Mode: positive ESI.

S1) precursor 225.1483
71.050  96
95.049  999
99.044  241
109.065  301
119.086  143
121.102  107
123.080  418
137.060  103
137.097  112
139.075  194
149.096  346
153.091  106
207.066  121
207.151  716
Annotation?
Peaks explained: 123.080 C8H11O+, 95.049 C6H7O+. Likely formula C13H20O3 ([M+H]+, ion C13H21O3+). Confidence 0.77. RT 148 s.

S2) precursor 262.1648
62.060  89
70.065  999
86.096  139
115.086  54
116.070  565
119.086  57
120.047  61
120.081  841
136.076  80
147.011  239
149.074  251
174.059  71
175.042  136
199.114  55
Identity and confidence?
Assigned ions: 120.081 C8H10N+, 70.065 C4H8N+. Best ion formula, uncertain: C12H24NO5+. Confidence 0.68. RT 140 s.

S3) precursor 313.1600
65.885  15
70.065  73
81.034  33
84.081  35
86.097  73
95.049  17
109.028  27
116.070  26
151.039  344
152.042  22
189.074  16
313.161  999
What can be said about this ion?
Low-mass fragments fit 109.028 C6H5O2+, 86.097 C5H12N+, 84.081 C5H10N+, 81.034 C5H5O+, 70.065 C4H8N+. Possible markers: 86.097 (leucine or isoleucine immonium), 70.065 (proline immonium). Formula: undetermined. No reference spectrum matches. RT 145 s.

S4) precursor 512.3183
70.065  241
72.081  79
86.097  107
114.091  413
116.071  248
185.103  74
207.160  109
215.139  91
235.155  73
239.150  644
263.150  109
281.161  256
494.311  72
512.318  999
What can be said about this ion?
Peaks explained: 281.161 C13H21N4O3+, 239.150 C11H19N4O2+, 116.071 C5H10NO2+, 114.091 C6H12NO+. Likely formula C23H41N7O6 ([M+H]+, ion C23H42N7O6+). Likely class: Carboxylic acids and derivatives. Confidence 0.76. RT 144 s.

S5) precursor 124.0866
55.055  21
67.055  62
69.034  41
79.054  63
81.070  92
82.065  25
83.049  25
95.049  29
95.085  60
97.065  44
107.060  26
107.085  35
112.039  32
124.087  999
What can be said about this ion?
Mass differences fit NH3 to 107.060. Main product ions: 107.060 C6H7N2+, 82.065 C5H8N+, 67.055 C5H7+, 55.055 C4H7+. Likely formula C6H9N3 ([M+H]+, ion C6H10N3+). RT 141 s.

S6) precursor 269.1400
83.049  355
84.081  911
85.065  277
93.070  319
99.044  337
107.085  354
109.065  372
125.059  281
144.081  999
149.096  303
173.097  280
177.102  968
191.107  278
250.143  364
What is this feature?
Low-mass fragments fit 144.081 C10H10N+, 109.065 C7H9O+, 107.085 C8H11+, 84.081 C5H10N+, 83.049 C5H7O+. Possible markers: 84.081 (lysine or pipecolate immonium). Formula: undetermined. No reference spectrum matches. RT 147 s.

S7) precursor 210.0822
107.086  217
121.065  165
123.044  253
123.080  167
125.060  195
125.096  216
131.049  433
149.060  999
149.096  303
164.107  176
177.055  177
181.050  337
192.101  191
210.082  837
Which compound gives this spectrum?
Low-mass fragments fit 164.107 C10H14NO+, 149.096 C10H13O+. Formula: undetermined. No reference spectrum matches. RT 144 s.

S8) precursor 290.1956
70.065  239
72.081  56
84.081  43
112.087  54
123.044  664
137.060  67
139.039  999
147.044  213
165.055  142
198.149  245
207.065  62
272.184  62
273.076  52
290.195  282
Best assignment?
Ion formula C14H28NO5+; adduct and structure open. This scan alone may not settle the call. Confidence 0.90. RT 140 s.

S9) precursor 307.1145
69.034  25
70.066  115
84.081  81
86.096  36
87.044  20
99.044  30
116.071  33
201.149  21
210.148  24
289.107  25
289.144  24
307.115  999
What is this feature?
Formula candidates: C12H23N2O3S2+ (78% of fragment height). Top candidate: [M+H]+ of C12H22N2O3S2. If C12H23N2O3S2+: fragment formulas: 116.071 C5H10NO2+, 99.044 C5H7O2+, 86.096 C5H12N+, 84.081 C5H10N+, 70.066 C4H8N+, 69.034 C4H5O+. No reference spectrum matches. RT 138 s.

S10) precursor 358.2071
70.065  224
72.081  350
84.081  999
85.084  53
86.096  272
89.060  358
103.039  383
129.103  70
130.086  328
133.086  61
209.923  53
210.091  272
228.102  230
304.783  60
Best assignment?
Best ion formula, uncertain: C14H32NO9+. Another ion of the same compound would help confirm this. Confidence 0.71. RT 139 s.

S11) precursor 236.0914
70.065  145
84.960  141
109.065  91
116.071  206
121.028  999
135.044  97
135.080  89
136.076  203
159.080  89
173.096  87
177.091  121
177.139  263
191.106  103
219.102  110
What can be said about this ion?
Fragments: 136.076 C8H10NO+, 121.028 C7H5O2+, 116.071 C5H10NO2+, 70.065 C4H8N+. Likely formula C12H13NO4 ([M+H]+, ion C12H14NO4+). Confidence 0.76. RT 147 s.

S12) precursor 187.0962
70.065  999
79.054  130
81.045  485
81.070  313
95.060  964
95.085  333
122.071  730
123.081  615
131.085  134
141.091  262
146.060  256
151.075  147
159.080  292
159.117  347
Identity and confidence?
Mass differences fit 2 H2O to 151.075, CH2O2 to 141.091, CH2O2 + H2O to 123.081. Low-mass fragments fit 122.071 C6H8N3+, 95.085 C7H11+, 95.060 C5H7N2+, 81.045 C4H5N2+, 70.065 C4H8N+. Possible markers: 70.065 (proline immonium). Formula: undetermined. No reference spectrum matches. RT 144 s.

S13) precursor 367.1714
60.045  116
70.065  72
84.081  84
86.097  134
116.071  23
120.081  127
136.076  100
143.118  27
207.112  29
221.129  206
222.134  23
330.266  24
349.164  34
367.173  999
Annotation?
Formula candidates: C15H23N6O5+ (89% of fragment height); C14H27N2O9+ (86% of fragment height). Top candidate: [M+H]+ of C15H22N6O5. If C15H23N6O5+: fragments: 221.129 C12H17N2O2+, 120.081 C8H10N+, 86.097 C5H12N+, 60.045 C2H6NO+. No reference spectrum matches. RT 144 s.

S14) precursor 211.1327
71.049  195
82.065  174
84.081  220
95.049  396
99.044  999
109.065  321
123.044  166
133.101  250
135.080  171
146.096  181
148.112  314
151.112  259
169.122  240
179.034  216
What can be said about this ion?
Mass differences fit C2H2O to 169.122, C2H4O2 to 151.112. Low-mass fragments fit 151.112 C10H15O+, 148.112 C10H14N+, 109.065 C7H9O+, 99.044 C5H7O2+, 95.049 C6H7O+. Formula: undetermined. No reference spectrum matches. RT 140 s.

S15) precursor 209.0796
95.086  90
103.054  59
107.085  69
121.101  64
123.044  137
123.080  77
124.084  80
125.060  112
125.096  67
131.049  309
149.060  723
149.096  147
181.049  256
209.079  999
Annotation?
Mass differences fit C2H4 to 181.049, C2H4O2 to 149.060, C3H2O3 to 123.080. Low-mass fragments fit 149.096 C10H13O+, 125.060 C7H9O2+, 123.080 C8H11O+, 123.044 C7H7O2+, 95.086 C7H11+. Formula: undetermined. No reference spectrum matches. RT 142 s.

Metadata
Sample origin: Homo sapiens
Instrument: Q Exactive
Extract: ethanol-water (9:1)
Treatment: sleep restriction/sleep loss
Time: visit 1
Material: stool
Method: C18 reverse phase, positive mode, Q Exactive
Study: ONR Primary - Stool
Tags: metabolomics, GNPS, Humans, Sleep
